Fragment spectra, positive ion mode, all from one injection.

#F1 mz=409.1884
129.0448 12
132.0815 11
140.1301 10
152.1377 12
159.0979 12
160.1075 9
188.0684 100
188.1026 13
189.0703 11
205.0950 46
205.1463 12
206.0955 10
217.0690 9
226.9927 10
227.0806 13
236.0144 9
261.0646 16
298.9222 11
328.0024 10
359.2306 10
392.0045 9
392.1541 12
Composition C22H25N4O4+; not identified further. This scan alone may not settle the call. Observed at 1.6 min.
Chance of each structure for C11H12N2O2 [2M+H]+: Tryptophan, NC(Cc1c[nH]c2ccccc12)C(=O)O 0.30 | Isotryptophan, NC(Cc1cc2ccccc2[nH]1)C(=O)O 0.04 | 2-amino-3-(1H-indol-4-yl)propanoic acid, NC(Cc1cccc2[nH]ccc12)C(=O)O 0.03 | 2-amino-3-(1H-indol-7-yl)propanoic acid, NC(Cc1cccc2cc[nH]c12)C(=O)O 0.03 | something else 0.60
Peak assignments: 129.0448 C8H5N2+ | 132.0815 C9H10N+ | 160.1075 C6H14N3O2+ | 188.0684 C9H8N4O+• | 188.1026 C7H14N3O3+ | 205.1463 C13H19NO+• | 227.0806 C13H11N2O2+ | 261.0646 C16H9N2O2+

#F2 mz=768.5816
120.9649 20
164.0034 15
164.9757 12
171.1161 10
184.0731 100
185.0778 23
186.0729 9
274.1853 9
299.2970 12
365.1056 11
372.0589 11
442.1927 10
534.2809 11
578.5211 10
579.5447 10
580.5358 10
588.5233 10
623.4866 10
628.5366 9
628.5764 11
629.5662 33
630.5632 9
Small ions: 171.1161 C13H15+. Formula: undetermined. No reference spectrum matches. Observed at 7.4 min.

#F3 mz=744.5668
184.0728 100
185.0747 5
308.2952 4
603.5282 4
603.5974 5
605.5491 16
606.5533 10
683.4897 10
Tentatively the lipid SM 35:4;O3 (C40H75N2O7P, [M+NH4]+). Observed at 8.5 min.
Peak assignments: 184.0728 C5H15NO4P+ | 308.2952 C20H38NO+ | 606.5533 C37H72N3O3+

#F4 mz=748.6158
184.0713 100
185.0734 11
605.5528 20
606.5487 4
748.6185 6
Composition C42H87NO7P+; not identified further. This scan alone may not settle the call. Observed at 7.7 min.

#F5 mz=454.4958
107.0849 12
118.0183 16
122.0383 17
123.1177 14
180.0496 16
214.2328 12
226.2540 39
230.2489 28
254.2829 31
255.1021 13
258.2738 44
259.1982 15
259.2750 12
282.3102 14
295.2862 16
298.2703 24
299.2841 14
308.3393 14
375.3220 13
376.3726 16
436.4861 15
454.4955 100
Ion formula probably C30H64NO+. This scan alone may not settle the call. Some main peaks are unassigned, so the spectrum may be mixed. Observed at 8.6 min.

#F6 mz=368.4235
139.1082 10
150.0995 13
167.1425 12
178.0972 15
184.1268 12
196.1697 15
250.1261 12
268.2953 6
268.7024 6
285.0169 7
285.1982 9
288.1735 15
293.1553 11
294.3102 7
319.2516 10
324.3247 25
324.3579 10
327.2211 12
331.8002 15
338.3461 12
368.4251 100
Ion formula probably C25H54N+. This scan alone may not settle the call. Some main peaks are unassigned, so the spectrum may be mixed. Observed at 9.2 min.

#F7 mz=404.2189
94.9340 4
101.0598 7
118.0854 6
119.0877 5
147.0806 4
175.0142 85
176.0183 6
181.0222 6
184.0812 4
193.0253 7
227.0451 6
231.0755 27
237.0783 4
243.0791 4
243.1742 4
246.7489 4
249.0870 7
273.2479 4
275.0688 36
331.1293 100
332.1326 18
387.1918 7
Ion formula probably C19H35NO6P+. Observed at 5.5 min.
Chance of each structure for C19H31O6P [M+NH4]+: CC(C)(C)c1ccc(OP2(=O)OCC(CO)(CO)CO2)c(C(C)(C)C)c1 (in silico) 0.16 | something else 0.84
Peak assignments: 101.0598 C5H9O2+ | 147.0806 C10H11O+ | 175.0142 C6H8O4P+ | 193.0253 C6H10O5P+ | 243.0791 C11H16O4P+ | 243.1742 C17H23O+ | 249.0870 C10H18O5P+ | 275.0688 C11H16O6P+ | 331.1293 C15H24O6P+ (C4H11N lost) | 387.1918 C19H32O6P+ (NH3 lost)

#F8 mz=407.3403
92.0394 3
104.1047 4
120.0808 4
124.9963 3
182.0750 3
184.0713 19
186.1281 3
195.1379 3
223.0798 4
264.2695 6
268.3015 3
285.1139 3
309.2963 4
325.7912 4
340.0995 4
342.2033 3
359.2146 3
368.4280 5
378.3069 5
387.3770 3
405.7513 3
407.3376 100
Small ions: 120.0808 C8H10N+. Often a marker: 120.0808 (phenylalanine immonium); isomers are possible. Formula: undetermined. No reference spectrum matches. Observed at 8.1 min.

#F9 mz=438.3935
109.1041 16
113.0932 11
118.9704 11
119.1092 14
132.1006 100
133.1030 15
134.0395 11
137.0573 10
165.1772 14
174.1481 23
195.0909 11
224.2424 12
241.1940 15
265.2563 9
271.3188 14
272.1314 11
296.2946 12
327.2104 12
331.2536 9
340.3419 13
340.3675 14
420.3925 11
Ion formula probably C27H52NO3+. This scan alone may not settle the call. Observed at 9.2 min.

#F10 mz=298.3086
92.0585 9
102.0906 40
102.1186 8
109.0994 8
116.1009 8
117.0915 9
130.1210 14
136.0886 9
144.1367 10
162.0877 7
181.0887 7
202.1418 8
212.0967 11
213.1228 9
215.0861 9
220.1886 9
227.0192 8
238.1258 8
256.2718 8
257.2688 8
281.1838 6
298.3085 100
Composition C19H40NO+; not identified further. This scan alone may not settle the call. Observed at 8.6 min.

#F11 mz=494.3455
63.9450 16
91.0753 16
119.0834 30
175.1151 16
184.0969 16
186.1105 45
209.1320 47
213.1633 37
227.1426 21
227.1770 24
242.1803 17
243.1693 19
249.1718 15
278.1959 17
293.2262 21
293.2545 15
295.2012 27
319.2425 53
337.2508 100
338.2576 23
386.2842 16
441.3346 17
Ion formula probably C28H48NO6+. This scan alone may not settle the call. Some main peaks are unassigned, so the spectrum may be mixed. Observed at 5.1 min.

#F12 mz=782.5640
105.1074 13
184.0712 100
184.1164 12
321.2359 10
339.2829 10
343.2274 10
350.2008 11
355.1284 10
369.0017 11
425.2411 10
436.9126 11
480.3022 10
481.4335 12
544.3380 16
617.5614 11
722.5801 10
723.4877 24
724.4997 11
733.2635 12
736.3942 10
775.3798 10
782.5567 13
Ion formula probably C44H81NO8P+. This scan alone may not settle the call. Observed at 6.3 min.

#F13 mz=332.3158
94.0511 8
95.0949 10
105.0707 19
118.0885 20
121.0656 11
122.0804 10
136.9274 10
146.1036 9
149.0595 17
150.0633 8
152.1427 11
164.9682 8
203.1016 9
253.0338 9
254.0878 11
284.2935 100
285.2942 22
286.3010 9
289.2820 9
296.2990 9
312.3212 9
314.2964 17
Ion formula probably C19H42NO3+. Observed at 6.3 min.
Peak assignments: 105.0707 C8H9+ | 122.0804 C4H12NO3+ | 152.1427 C10H18N+ | 284.2935 C18H38NO+ (CH4O2 lost)

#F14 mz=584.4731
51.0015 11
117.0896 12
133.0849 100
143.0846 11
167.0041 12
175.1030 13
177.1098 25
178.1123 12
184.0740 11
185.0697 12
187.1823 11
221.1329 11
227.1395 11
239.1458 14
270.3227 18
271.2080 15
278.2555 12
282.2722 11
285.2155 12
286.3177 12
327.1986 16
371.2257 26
C30H66NO9+; most likely C30H62O9 as [M+NH4]+. No structure assigned. Observed at 7.5 min.

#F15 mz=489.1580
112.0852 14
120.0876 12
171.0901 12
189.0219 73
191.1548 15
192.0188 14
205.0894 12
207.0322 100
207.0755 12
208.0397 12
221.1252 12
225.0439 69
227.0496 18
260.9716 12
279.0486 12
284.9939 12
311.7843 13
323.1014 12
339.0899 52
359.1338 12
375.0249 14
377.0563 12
Reads as siloxane background ion. This scan alone may not settle the call. Observed at 3.8 min.

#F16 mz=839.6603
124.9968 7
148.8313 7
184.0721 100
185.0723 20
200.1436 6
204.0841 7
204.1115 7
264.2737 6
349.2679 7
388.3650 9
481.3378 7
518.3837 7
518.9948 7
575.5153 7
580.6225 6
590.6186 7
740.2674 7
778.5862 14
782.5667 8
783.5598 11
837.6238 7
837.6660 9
Tentatively the lipid PC O-40:5 (C48H88NO7P, [M+NH4]+). Observed at 7.5 min.
Peak assignments: 184.0721 C5H15NO4P+ | 200.1436 C14H18N+ | 481.3378 C23H50N2O6P+ | 778.5862 C46H83O7P+•

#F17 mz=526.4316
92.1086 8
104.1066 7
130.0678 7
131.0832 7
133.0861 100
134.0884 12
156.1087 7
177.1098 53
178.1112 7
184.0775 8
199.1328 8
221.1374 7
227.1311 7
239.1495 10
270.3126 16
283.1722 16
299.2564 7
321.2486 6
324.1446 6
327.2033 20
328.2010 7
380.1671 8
Ion formula probably C27H60NO8+. Observed at 7.1 min.

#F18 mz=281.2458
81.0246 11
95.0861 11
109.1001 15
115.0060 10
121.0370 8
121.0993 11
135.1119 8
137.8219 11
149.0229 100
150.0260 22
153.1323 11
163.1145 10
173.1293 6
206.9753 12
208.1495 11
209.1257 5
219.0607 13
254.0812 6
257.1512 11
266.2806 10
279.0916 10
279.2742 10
Ion formula probably C18H33O2+. This scan alone may not settle the call. Some main peaks are unassigned, so the spectrum may be mixed. Observed at 7.0 min.

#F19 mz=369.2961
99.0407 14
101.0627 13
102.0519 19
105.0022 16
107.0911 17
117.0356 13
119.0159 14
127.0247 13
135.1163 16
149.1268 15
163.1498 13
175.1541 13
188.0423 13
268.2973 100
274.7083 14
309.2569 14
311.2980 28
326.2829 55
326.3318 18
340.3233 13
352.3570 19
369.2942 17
Small ions: 135.1163 C10H15+. Formula: undetermined. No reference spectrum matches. Observed at 7.6 min.

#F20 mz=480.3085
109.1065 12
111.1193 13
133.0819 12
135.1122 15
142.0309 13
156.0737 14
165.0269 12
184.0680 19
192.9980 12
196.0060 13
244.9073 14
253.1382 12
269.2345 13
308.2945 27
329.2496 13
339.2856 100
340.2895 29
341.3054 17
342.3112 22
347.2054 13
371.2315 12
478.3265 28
Ion formula probably C23H47NO7P+. Observed at 6.1 min.

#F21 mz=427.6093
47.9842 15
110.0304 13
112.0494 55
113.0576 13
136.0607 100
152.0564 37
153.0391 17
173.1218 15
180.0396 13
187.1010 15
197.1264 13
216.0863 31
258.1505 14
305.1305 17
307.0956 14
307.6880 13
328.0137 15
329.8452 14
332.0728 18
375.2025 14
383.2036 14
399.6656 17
Small ions: 112.0494 C4H6N3O+. Formula: undetermined. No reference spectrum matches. Observed at 2.6 min.

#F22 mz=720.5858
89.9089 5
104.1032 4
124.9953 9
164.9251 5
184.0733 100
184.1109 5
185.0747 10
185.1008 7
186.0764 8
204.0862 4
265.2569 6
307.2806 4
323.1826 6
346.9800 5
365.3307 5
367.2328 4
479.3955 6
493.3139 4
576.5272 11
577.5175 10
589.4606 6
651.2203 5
Tentatively the lipid PC O-32:0 (C40H82NO7P, [M+H]+). Observed at 7.1 min.
Peak assignments: 184.0733 C5H15NO4P+ | 184.1109 C13H14N+ | 186.0764 C8H12NO4+ | 577.5175 C37H69O4+ | 589.4606 C33H66O6P+

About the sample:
Organism listed for the study: Pseudomonas aeruginosa group
Acquired on: maXis
Setting: pH 6
Material: sputum culture in artificial CF medium
Project: WinCF pH Experiments
Repository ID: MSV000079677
